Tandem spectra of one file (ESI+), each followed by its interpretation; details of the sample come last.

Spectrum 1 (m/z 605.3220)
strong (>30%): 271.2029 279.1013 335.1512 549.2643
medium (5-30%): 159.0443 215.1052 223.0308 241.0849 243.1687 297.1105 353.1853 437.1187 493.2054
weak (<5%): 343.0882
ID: Ion formula C33H51O6P2+; adduct and structure open. This scan alone may not settle the call. tR 75.6 min.

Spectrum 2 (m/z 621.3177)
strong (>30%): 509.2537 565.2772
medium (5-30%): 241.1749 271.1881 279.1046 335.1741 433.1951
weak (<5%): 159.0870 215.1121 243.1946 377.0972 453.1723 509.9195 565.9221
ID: Ion formula C33H51O7P2+; adduct and structure open. This scan alone may not settle the call. tR 76.0 min.

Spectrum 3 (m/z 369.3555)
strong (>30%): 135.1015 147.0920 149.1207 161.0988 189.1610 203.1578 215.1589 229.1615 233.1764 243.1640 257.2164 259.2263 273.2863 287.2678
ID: Ion formula C27H45+; adduct and structure open. This scan alone may not settle the call. Some main peaks are unassigned, so the spectrum may be mixed. tR 76.1 min.

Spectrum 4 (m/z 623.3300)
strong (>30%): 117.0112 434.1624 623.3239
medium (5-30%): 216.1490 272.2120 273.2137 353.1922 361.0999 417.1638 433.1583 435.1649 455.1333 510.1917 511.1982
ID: No confident match or formula. tR 76.8 min.

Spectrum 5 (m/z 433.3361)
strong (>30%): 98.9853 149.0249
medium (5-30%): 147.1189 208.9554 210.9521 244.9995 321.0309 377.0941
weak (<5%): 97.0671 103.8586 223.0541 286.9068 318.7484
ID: Ion formula probably C27H45O4+. tR 77.4 min.

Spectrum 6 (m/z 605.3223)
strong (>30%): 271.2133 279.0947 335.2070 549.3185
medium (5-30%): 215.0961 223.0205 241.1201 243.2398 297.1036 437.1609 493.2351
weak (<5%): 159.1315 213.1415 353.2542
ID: [M+H]+ of C33H50O6P2, probably Bis (2,4-di-tert-butylphenyl) pentaerythritol diphosphite, CC(C)(C)c1ccc(OP2OCC3(CO2)COP(Oc2ccc(C(C)(C)C)cc2C(C)(C)C)OC3)c(C(C)(C)C)c1. This scan alone may not settle the call. tR 77.7 min.
Assigned peaks: 215.0961: C7H21O3P2+ | 297.1036: C11H23O5P2+ | 493.2351: C26H39O5P2+
Candidates for C33H50O6P2 [M+H]+, with the chance of each: Bis (2,4-di-tert-butylphenyl) pentaerythritol diphosphite, CC(C)(C)c1ccc(OP2OCC3(CO2)COP(Oc2ccc(C(C)(C)C)cc2C(C)(C)C)OC3)c(C(C)(C)C)c1 (0.73) | not listed (0.27)

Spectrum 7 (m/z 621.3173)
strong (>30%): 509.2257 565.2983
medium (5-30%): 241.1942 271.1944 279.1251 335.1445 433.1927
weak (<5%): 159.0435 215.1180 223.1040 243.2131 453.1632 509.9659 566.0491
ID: Ion formula C33H51O7P2+; adduct and structure open. This scan alone may not settle the call. tR 78.2 min.

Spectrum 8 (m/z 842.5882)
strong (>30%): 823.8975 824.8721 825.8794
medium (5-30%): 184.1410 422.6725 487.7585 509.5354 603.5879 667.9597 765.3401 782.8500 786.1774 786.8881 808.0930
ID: Ion formula probably C50H76N5O6+. Another ion of the same compound would help confirm this. tR 78.3 min.

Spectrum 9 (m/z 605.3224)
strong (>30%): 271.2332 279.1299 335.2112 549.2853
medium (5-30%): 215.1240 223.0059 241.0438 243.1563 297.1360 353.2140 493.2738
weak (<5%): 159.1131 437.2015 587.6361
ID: [M+H]+ of C33H50O6P2, probably Bis (2,4-di-tert-butylphenyl) pentaerythritol diphosphite, CC(C)(C)c1ccc(OP2OCC3(CO2)COP(Oc2ccc(C(C)(C)C)cc2C(C)(C)C)OC3)c(C(C)(C)C)c1. This scan alone may not settle the call. tR 78.8 min.
Candidates for C33H50O6P2 [M+H]+, with the chance of each: Bis (2,4-di-tert-butylphenyl) pentaerythritol diphosphite, CC(C)(C)c1ccc(OP2OCC3(CO2)COP(Oc2ccc(C(C)(C)C)cc2C(C)(C)C)OC3)c(C(C)(C)C)c1 (0.73) | not listed (0.27)

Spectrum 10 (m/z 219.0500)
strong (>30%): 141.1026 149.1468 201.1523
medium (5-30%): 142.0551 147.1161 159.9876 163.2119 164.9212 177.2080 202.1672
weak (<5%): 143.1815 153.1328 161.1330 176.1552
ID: Ion formula C12H11O2S+; adduct and structure open. This scan alone may not settle the call. Some main peaks are unassigned, so the spectrum may be mixed. tR 79.0 min.

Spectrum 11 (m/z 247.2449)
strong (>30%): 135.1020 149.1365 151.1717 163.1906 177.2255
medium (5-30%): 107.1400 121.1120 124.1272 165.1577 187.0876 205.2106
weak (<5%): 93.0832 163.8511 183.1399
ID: Ion formula C18H31+; adduct and structure open. This scan alone may not settle the call. Some main peaks are unassigned, so the spectrum may be mixed. tR 79.2 min.

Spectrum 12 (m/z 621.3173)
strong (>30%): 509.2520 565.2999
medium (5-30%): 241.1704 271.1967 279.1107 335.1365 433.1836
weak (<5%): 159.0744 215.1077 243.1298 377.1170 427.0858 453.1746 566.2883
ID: Ion formula C33H51O7P2+; adduct and structure open. This scan alone may not settle the call. Some main peaks are unassigned, so the spectrum may be mixed. tR 79.3 min.

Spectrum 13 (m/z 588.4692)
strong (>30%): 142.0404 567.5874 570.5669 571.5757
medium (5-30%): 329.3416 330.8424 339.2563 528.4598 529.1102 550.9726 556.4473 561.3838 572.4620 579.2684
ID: Neutral losses: CH4O to 556.4473. tR 80.0 min.

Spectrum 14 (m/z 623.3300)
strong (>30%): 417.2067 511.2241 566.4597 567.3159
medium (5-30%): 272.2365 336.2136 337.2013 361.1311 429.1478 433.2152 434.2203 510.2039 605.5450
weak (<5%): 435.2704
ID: Ion formula probably C33H53O7P2+. Another ion of the same compound would help confirm this. tR 80.2 min.

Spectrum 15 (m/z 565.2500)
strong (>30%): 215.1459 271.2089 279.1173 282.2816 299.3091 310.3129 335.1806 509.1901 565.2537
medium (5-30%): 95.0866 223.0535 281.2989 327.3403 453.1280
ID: Neutral losses: C4H8 to 509.1901. tR 80.2 min.

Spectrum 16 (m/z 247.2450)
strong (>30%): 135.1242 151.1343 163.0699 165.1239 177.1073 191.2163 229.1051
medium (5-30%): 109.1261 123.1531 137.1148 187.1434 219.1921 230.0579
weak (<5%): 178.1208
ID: Ion formula C18H31+; adduct and structure open. This scan alone may not settle the call. Some main peaks are unassigned, so the spectrum may be mixed. tR 80.3 min.

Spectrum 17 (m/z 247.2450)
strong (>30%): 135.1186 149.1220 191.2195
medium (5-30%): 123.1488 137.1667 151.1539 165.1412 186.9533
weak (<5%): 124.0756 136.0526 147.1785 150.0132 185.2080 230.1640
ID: Ion formula C18H31+; adduct and structure open. This scan alone may not settle the call. Some main peaks are unassigned, so the spectrum may be mixed. tR 80.3 min.

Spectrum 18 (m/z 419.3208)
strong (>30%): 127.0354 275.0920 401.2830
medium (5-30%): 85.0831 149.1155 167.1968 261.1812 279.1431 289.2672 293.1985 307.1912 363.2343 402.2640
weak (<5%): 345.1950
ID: Ion formula probably C26H43O4+. This scan alone may not settle the call. Some main peaks are unassigned, so the spectrum may be mixed. tR 80.8 min.

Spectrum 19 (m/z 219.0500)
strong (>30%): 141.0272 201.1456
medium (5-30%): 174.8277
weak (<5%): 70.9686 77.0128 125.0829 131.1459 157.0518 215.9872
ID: Ion formula C12H11O2S+; adduct and structure open. This scan alone may not settle the call. Some main peaks are unassigned, so the spectrum may be mixed. tR 81.2 min.

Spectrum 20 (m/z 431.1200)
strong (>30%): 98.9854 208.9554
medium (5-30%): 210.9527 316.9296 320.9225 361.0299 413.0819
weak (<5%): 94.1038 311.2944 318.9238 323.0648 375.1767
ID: Candidate ion formulas, none certain: C16H24NaO12+, score 0.38. tR 81.2 min.

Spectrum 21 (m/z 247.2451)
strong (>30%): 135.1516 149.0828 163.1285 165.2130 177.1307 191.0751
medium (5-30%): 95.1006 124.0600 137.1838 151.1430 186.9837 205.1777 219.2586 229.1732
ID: Ion formula C18H31+; adduct and structure open. This scan alone may not settle the call. Some main peaks are unassigned, so the spectrum may be mixed. tR 81.5 min.

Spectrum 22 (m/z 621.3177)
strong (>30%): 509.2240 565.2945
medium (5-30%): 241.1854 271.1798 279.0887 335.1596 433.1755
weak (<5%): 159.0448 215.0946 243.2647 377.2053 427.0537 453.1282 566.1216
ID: Likely formula C33H50O7P2 ([M+H]+, ion C33H51O7P2+). This scan alone may not settle the call. tR 81.5 min.
Assigned peaks: 433.1755: C23H31O4P2+ | 509.2240: C26H39O6P2+ | 565.2945: C30H47O6P2+
Candidates for C33H50O7P2 [M+H]+, with the chance of each: CC(C)(C)c1ccc(OP2OCC3(CO2)COP(=O)(Oc2ccc(C(C)(C)C)cc2C(C)(C)C)OC3)c(C(C)(C)C)c1 (0.29) | CC(C)(C)c1ccc(OP2(=O)OCC3(CO2)COP(=O)(c2ccc(C(C)(C)C)cc2C(C)(C)C)OC3)c(C(C)(C)C)c1 (in silico) (0.03) | not listed (0.68)

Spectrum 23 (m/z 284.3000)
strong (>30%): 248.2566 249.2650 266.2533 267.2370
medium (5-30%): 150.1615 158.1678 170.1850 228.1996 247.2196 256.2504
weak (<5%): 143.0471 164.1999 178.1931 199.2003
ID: Neutral losses: H2O + NH3 to 249.2650. tR 82.1 min.

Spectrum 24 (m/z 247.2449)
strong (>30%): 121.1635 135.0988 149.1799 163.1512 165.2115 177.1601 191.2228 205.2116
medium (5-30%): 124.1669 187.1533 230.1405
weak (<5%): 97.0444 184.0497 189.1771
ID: Ion formula C18H31+; adduct and structure open. This scan alone may not settle the call. Some main peaks are unassigned, so the spectrum may be mixed. tR 82.5 min.

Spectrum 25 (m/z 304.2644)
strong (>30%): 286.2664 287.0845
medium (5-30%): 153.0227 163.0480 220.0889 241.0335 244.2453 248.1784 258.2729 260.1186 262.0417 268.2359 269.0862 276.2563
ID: Ion formula C18H35NNaO+; adduct and structure open. Another ion of the same compound would help confirm this. Some main peaks are unassigned, so the spectrum may be mixed. tR 82.6 min.

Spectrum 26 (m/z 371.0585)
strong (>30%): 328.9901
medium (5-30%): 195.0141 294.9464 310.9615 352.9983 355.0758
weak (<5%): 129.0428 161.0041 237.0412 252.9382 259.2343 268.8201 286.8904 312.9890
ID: Likely inorganic or metal-containing ion. tR 84.3 min.

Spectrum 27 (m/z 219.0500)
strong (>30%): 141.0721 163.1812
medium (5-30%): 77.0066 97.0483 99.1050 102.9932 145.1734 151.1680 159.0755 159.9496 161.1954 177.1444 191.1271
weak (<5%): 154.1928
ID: [M+H]+ of C12H10O2S, probably Diphenylsulfone, O=S(=O)(c1ccccc1)c1ccccc1. This scan alone may not settle the call. tR 84.4 min.
Assigned peaks: 77.0066: C2H5OS+ | 141.0721: C11H9+
Candidates for C12H10O2S [M+H]+, with the chance of each: Diphenylsulfone, O=S(=O)(c1ccccc1)c1ccccc1 (0.84) | not listed (0.16)

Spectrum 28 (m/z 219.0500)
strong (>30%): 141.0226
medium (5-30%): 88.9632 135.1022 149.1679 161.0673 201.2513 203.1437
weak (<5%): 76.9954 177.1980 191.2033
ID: Ion formula C12H11O2S+; adduct and structure open. This scan alone may not settle the call. Some main peaks are unassigned, so the spectrum may be mixed. tR 84.4 min.

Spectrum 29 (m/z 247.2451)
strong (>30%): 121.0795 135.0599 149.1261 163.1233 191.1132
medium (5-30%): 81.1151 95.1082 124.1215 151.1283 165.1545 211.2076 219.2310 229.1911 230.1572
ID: Ion formula C18H31+; adduct and structure open. This scan alone may not settle the call. Some main peaks are unassigned, so the spectrum may be mixed. tR 84.7 min.

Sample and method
Source: Mus musculus
Instrument: LTQ Orbitrap Velos
Preparation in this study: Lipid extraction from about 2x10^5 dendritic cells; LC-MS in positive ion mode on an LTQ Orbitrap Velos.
Run details: material: dendritic cells; time: 0 h; treatment: untreated; method: lipidomics, positive mode, LTQ Orbitrap Velos
Project: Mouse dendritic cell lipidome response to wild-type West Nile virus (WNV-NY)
